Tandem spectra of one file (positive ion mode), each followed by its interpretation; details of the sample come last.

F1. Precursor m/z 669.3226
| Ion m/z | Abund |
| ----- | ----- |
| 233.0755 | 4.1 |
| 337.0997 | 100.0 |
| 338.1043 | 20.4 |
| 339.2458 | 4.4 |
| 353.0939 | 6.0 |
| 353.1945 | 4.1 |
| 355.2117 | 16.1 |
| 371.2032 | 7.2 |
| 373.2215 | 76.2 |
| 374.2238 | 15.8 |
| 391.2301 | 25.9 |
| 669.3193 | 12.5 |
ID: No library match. Formula candidates: C37H50O9P+ (score 0.25, explains 100%). Eluted at 373 s.

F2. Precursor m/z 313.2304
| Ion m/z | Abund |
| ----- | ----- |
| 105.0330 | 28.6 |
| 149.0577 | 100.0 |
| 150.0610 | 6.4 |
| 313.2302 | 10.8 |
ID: Ion formula probably C18H31O4+. The selected precursor is its M+2 isotope peak. Eluted at 376 s.

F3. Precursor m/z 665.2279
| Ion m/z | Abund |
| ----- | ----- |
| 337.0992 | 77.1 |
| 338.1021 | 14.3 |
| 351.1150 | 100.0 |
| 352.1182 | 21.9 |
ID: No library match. Formula candidates: C28H41O18+ (score 0.35, explains 95%). Eluted at 381 s.

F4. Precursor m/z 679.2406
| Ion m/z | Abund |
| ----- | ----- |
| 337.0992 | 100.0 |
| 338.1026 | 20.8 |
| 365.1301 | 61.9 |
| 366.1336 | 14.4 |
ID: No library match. Formula candidates: C36H39O13+ (score 0.16, explains 100%); C29H43O18+ (score 0.15, explains 100%). Eluted at 392 s.

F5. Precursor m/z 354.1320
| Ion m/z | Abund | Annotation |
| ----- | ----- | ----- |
| 105.0318 | 100.0 |  |
| 106.0353 | 9.3 |  |
| 163.0736 | 41.1 | C8H12NaO2+ loss of C10H9NO3 |
| 181.0310 | 5.8 |  |
| 199.0401 | 13.1 | C12H7O3+ loss of C6H14NNaO2 |
| 279.1002 | 5.1 | C16H16NaO3+ loss of C2H5NO2 |
ID: Ion formula probably C18H21NNaO5+. This ion alone may not settle the call. Estimated probability 0.63. Eluted at 406 s.

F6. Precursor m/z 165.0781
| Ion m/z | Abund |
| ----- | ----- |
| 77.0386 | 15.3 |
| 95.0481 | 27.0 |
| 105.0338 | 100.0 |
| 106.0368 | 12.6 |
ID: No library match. Formula candidates: C7H9N4O+ (score 0.65, explains 72%). Top candidate: [M+H]+ of C7H8N4O. Eluted at 407 s.

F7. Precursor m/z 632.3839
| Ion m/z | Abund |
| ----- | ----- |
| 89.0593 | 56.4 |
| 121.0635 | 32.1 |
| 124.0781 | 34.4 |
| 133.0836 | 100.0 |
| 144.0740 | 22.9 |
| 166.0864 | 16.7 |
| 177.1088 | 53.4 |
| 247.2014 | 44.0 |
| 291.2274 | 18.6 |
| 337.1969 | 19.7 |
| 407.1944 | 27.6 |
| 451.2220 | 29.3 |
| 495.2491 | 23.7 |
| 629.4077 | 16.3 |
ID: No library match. No confident formula. Low-mass fragments fit 89.0593 C4H9O2+. Often a marker: 89.0593 (polyethylene glycol unit); isomers are possible. Eluted at 411 s.

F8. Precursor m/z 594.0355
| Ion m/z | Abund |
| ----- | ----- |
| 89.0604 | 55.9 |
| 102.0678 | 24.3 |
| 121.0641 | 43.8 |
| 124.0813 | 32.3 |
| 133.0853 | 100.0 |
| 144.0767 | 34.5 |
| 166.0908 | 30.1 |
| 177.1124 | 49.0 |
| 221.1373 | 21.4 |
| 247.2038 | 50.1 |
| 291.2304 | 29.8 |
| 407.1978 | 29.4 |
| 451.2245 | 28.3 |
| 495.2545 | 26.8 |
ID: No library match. No confident formula. Low-mass fragments fit 89.0604 C4H9O2+. Often a marker: 89.0604 (polyethylene glycol unit); isomers are possible. Eluted at 412 s.

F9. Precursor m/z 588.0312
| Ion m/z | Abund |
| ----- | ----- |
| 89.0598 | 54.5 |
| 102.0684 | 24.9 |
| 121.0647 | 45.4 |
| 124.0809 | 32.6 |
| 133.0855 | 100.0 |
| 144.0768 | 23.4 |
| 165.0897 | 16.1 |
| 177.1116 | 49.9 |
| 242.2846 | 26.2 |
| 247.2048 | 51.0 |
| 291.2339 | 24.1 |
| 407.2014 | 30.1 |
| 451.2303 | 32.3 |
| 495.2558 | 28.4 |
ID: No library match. No confident formula. Low-mass fragments fit 89.0598 C4H9O2+. Often a marker: 89.0598 (polyethylene glycol unit); isomers are possible. Eluted at 413 s.

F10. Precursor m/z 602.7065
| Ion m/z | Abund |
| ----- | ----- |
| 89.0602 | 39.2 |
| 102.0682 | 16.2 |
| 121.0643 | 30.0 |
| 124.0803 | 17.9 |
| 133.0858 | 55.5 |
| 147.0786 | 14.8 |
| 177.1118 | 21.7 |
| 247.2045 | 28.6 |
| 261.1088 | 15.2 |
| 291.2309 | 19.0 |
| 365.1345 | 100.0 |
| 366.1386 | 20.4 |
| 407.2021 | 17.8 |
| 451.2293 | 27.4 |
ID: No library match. No confident formula. Low-mass fragments fit 89.0602 C4H9O2+. Often a marker: 89.0602 (polyethylene glycol unit); isomers are possible. Eluted at 413 s.

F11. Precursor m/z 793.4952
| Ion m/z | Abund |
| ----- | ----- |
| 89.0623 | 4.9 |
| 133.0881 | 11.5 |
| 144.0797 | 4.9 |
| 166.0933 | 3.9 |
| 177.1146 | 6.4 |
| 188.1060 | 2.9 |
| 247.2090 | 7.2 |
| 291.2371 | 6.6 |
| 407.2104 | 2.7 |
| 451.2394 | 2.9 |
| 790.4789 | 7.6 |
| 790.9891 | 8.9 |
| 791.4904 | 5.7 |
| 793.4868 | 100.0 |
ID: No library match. No confident formula. Eluted at 414 s.

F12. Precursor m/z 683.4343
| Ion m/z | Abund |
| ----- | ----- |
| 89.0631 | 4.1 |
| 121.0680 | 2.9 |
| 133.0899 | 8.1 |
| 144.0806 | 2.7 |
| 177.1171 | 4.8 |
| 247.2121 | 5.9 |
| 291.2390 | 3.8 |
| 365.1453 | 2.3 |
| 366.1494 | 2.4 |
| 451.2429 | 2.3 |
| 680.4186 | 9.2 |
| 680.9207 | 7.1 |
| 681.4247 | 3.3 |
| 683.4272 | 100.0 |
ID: Ion formula probably C35H64NaO11+. This scan alone may not settle the call. Eluted at 417 s.

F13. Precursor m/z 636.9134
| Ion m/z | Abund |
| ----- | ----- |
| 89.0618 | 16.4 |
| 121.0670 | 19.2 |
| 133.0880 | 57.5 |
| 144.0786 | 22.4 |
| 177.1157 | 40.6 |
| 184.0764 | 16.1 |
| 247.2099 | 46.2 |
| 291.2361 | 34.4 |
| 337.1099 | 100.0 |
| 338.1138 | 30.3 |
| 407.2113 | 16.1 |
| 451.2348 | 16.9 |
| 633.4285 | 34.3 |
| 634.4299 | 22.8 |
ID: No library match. No confident formula. Low-mass fragments fit 89.0618 C4H9O2+. Often a marker: 89.0618 (polyethylene glycol unit); isomers are possible. Eluted at 424 s.

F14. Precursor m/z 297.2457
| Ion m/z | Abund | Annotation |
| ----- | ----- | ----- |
| 69.0721 | 17.5 |  |
| 81.0723 | 42.2 |  |
| 83.0889 | 17.4 |  |
| 93.0721 | 45.5 |  |
| 95.0874 | 39.8 | C7H11+ |
| 107.0863 | 25.5 | C8H11+ loss of C10H22O3 |
| 109.1030 | 43.9 | C8H13+ loss of C10H20O3 |
| 135.1190 | 54.0 | C10H15+ loss of C8H18O3 |
| 153.1294 | 87.9 | C10H17O+ loss of C8H16O2 |
| 169.1250 | 33.8 |  |
| 169.1611 | 42.2 |  |
| 183.1384 | 100.0 | C11H19O2+ loss of C7H14O |
| 184.1436 | 17.7 |  |
| 251.2407 | 34.2 |  |
ID: Ion formula C18H33O3+; adduct and structure open. This scan alone may not settle the call. Estimated probability 0.94. Eluted at 425 s.

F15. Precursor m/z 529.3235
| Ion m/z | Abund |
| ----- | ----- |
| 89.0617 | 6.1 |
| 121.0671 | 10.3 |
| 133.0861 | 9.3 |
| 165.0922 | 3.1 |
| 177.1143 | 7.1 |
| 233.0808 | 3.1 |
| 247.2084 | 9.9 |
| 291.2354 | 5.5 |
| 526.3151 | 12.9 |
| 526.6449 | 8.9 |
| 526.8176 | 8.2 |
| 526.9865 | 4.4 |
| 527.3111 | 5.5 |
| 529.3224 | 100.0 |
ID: Ion formula C26H51NaO7P+; adduct and structure open. This ion alone may not settle the call. Eluted at 427 s.

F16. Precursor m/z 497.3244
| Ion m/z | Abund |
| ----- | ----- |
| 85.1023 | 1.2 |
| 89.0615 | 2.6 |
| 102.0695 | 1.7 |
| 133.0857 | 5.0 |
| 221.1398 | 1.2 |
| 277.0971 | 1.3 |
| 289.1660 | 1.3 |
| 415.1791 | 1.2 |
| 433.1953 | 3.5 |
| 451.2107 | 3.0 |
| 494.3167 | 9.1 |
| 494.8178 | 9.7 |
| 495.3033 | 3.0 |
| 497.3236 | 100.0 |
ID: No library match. No confident formula. Low-mass fragments fit 89.0615 C4H9O2+, 85.1023 C6H13+. Often a marker: 89.0615 (polyethylene glycol unit); isomers are possible. Eluted at 432 s.

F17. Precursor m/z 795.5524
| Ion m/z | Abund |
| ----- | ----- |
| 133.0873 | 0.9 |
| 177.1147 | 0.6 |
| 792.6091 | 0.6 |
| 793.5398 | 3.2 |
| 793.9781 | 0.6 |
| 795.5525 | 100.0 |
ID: Ion formula probably C39H80NaO14+. This ion alone may not settle the call. Eluted at 432 s.

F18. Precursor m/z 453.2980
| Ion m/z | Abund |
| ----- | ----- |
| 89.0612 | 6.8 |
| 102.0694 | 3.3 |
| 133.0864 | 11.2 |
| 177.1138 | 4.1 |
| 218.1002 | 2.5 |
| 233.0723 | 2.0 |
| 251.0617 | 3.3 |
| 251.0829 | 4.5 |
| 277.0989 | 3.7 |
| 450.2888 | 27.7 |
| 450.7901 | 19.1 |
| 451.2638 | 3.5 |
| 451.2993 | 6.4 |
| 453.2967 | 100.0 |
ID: Ion formula probably C27H42NaO4+. This ion alone may not settle the call. Eluted at 433 s.

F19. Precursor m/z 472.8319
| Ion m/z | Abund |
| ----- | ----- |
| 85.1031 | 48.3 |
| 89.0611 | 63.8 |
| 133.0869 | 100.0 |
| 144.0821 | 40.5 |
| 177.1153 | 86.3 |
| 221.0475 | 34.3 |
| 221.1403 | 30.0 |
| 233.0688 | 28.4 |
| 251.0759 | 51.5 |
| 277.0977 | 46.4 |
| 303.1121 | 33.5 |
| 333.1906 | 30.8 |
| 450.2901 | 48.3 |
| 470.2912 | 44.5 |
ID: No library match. No confident formula. Low-mass fragments fit 89.0611 C4H9O2+, 85.1031 C6H13+. Often a marker: 89.0611 (polyethylene glycol unit); isomers are possible. Eluted at 435 s.

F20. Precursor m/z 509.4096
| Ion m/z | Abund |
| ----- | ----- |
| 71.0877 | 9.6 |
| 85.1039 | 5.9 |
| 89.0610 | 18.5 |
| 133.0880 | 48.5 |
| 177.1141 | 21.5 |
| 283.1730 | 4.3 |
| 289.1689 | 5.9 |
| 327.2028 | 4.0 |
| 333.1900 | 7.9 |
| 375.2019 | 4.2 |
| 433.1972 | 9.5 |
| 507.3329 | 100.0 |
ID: Ion formula C27H57O8+; adduct and structure open. This scan alone may not settle the call. Eluted at 437 s.

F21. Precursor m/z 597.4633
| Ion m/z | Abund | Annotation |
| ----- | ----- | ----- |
| 71.0879 | 4.7 |  |
| 85.1036 | 12.4 |  |
| 89.0620 | 53.2 |  |
| 111.1193 | 4.8 |  |
| 117.0940 | 6.1 |  |
| 133.0871 | 100.0 | C6H13O3+ |
| 134.0911 | 6.1 |  |
| 177.1143 | 38.6 | C8H17O4+ |
| 178.1179 | 6.0 |  |
| 183.2132 | 7.9 | C13H27+ |
| 221.1364 | 5.1 | C10H21O5+ |
| 415.2610 | 7.0 |  |
| 428.2764 | 8.6 |  |
| 595.3867 | 15.1 |  |
ID: C31H65O10+; most likely C31H64O10 as [M+H]+. No structure assigned. Likely class: Organooxygen compounds. This scan alone may not settle the call. Estimated probability 0.85. Eluted at 440 s.
Candidates for C31H64O10 [M+H]+, with the chance of each: CCCCCCCCCCCCCOCCOCCOCCOCCOCCOCCOCCOCCOCCO (21%) | CC(C)CCCCCCCCCCOCCOCCOCCOCCOCCOCCOCCOCCOCCO (3%) | CCCCCCCCCCC(C)COCCOCCOCCOCCOCCOCCOCCOCCOCCO (3%) | other (73%)

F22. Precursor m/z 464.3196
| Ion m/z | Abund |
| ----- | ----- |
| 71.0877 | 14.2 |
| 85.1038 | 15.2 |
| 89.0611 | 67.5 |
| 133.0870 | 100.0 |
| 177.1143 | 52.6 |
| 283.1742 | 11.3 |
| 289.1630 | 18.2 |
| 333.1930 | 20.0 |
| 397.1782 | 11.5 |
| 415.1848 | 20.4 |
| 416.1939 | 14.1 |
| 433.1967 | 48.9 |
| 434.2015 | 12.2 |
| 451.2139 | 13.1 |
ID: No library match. Formula candidates: C23H46NO8+ (score 0.09, explains 49%). Low-mass fragments fit 89.0611 C4H9O2+. Often a marker: 89.0611 (polyethylene glycol unit); isomers are possible. Eluted at 441 s.

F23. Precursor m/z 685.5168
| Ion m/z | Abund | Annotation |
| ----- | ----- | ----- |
| 85.1027 | 11.9 | C6H13+ |
| 89.0616 | 57.9 | C4H9O2+ |
| 111.1174 | 6.4 | C8H15+ |
| 113.1349 | 6.7 |  |
| 117.0930 | 9.5 | C6H13O2+ |
| 127.1498 | 7.1 | C9H19+ |
| 133.0875 | 100.0 | C6H13O3+ |
| 134.0932 | 9.1 |  |
| 175.0979 | 6.8 | C8H15O4+ |
| 177.1141 | 52.0 | C8H17O4+ |
| 183.2128 | 16.2 | C13H27+ |
| 221.1389 | 12.2 | C10H21O5+ |
| 315.2902 | 8.0 | C19H39O3+ |
| 683.4335 | 10.3 |  |
ID: Tentatively CCCCCCCCCCCCCOCCOCCOCCOCCOCCOCCOCCOCCOCCOCCOCCO or a related isomer (C35H72O12, [M+H]+). Likely class: Organooxygen compounds. Estimated probability 0.50. Eluted at 441 s.
Candidates for C35H72O12 [M+H]+, with the chance of each: CCCCCCCCCCCCCOCCOCCOCCOCCOCCOCCOCCOCCOCCOCCOCCO (42%) | CC(C)CCCCCCCCCCOCCOCCOCCOCCOCCOCCOCCOCCOCCOCCOCCO (5%) | other (53%)

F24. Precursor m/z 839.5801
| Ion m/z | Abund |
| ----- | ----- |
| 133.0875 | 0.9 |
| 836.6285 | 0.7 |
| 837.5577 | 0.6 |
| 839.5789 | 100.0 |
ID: Ion formula probably C41H84NaO15+. This scan alone may not settle the call. Eluted at 442 s.

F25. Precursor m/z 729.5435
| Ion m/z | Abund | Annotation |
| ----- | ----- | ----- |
| 85.1039 | 9.0 |  |
| 89.0617 | 51.8 | C4H9O2+ |
| 117.0921 | 7.6 | C6H13O2+ |
| 127.1496 | 7.3 | C9H19+ |
| 133.0872 | 100.0 | C6H13O3+ |
| 134.0898 | 9.1 |  |
| 141.1650 | 6.4 | C10H21+ |
| 177.1139 | 61.0 | C8H17O4+ |
| 183.2105 | 21.6 | C13H27+ |
| 221.1400 | 12.0 | C10H21O5+ |
| 271.2666 | 7.8 | C17H35O2+ |
| 315.2902 | 8.6 | C19H39O3+ |
| 726.4733 | 6.3 |  |
| 729.5401 | 8.0 | precursor |
ID: Ion formula probably C37H77O13+. This ion alone may not settle the call. Estimated probability 0.71. Eluted at 443 s.

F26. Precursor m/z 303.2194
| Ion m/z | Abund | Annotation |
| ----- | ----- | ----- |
| 71.0148 | 20.6 |  |
| 89.0252 | 100.0 | C3H5O3+ |
| 90.0281 | 7.0 |  |
| 117.0188 | 4.0 | C4H5O4+ loss of C12H26O |
| 145.0875 | 16.4 | C7H13O3+ loss of C9H18O2 |
ID: C16H31O5+; most likely C16H30O5 as [M+H]+. No structure assigned. This scan alone may not settle the call. Estimated probability 0.84. Eluted at 445 s.
Candidates for C16H30O5 [M+H]+, with the chance of each: dibutyl 2-butoxybutanedioate, CCCCOC(=O)CC(OCCCC)C(=O)OCCCC (47%) | bis(2-methylpropyl) 2-(2-methylpropoxy)butanedioate, CC(C)COC(=O)CC(OCC(C)C)C(=O)OCC(C)C (8%) | other (45%)

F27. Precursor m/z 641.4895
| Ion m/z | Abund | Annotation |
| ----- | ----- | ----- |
| 85.1032 | 9.7 | C6H13+ |
| 87.0461 | 6.5 | C4H7O2+ |
| 89.0617 | 48.0 | C4H9O2+ |
| 113.1338 | 7.0 | C8H17+ |
| 117.0938 | 8.4 |  |
| 133.0872 | 100.0 | C6H13O3+ |
| 177.1142 | 49.4 | C8H17O4+ |
| 183.2126 | 12.5 | C13H27+ |
| 221.1388 | 7.6 | C10H21O5+ |
| 325.2012 | 94.3 | C18H29O5+ |
| 326.2050 | 18.5 |  |
| 337.1077 | 69.8 |  |
| 338.1111 | 13.9 |  |
| 340.2189 | 6.8 |  |
ID: C33H69O11+; most likely C33H68O11 as [M+H]+. No structure assigned. Likely class: Organooxygen compounds. This scan alone may not settle the call. Estimated probability 0.87. Eluted at 445 s.
Candidates for C33H68O11 [M+H]+, with the chance of each: C13-Alcohol-10-ethoxylate, CCCCCCCCCCCCCOCCOCCOCCOCCOCCOCCOCCOCCOCCOCCO (27%) | other (73%)

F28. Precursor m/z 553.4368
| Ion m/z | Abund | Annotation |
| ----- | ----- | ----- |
| 85.1033 | 10.6 |  |
| 89.0616 | 59.1 | C4H9O2+ |
| 113.1348 | 5.2 |  |
| 127.1485 | 5.3 | C9H19+ |
| 133.0874 | 100.0 | C6H13O3+ |
| 134.0901 | 7.5 |  |
| 177.1141 | 38.2 | C8H17O4+ |
| 183.2132 | 10.1 | C13H27+ |
| 221.1405 | 5.7 | C10H21O5+ |
| 318.2090 | 7.4 |  |
| 327.2017 | 6.5 | C14H31O8+ |
| 340.2217 | 52.7 |  |
| 340.7250 | 19.8 |  |
| 371.2314 | 5.7 | C16H35O9+ loss of C13H26 |
ID: C29H61O9+; most likely C29H60O9 as [M+H]+. No structure assigned. This scan alone may not settle the call. Estimated probability 0.83. Eluted at 446 s.
Candidates for C29H60O9 [M+H]+, with the chance of each: CCCCCCCCCCCCCOCCOCCOCCOCCOCCOCCOCCOCCO (19%) | other (81%)

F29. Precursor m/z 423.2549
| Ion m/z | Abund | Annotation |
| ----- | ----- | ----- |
| 134.9855 | 12.1 | C3H4O4P+ |
| 152.9963 | 48.5 | C3H6O5P+ |
| 162.9807 | 34.9 | C4H4O5P+ |
| 180.9914 | 100.0 | C4H6O6P+ |
| 181.9946 | 4.4 |  |
| 199.0018 | 16.0 |  |
| 237.0542 | 4.2 | C8H14O6P+ loss of C12H26O |
ID: Tentatively dibutyl 2-dibutoxyphosphorylbutanedioate, CCCCOC(=O)CC(C(=O)OCCCC)P(=O)(OCCCC)OCCCC (C20H39O7P, [M+H]+). This scan alone may not settle the call. Estimated probability 0.55. Eluted at 448 s.
Candidates for C20H39O7P [M+H]+, with the chance of each: dibutyl 2-dibutoxyphosphorylbutanedioate, CCCCOC(=O)CC(C(=O)OCCCC)P(=O)(OCCCC)OCCCC (55%) | other (45%)

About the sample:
Species: Homo sapiens
Instrument: maXis
Preparation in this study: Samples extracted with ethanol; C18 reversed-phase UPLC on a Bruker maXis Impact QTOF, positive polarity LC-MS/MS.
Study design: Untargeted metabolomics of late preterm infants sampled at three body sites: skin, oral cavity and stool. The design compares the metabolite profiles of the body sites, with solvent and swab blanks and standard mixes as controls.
This injection: method: C18 RP-UPLC maXis Impact positive mode; material: skin swab; clinical group: healthy late preterm infant
Tags: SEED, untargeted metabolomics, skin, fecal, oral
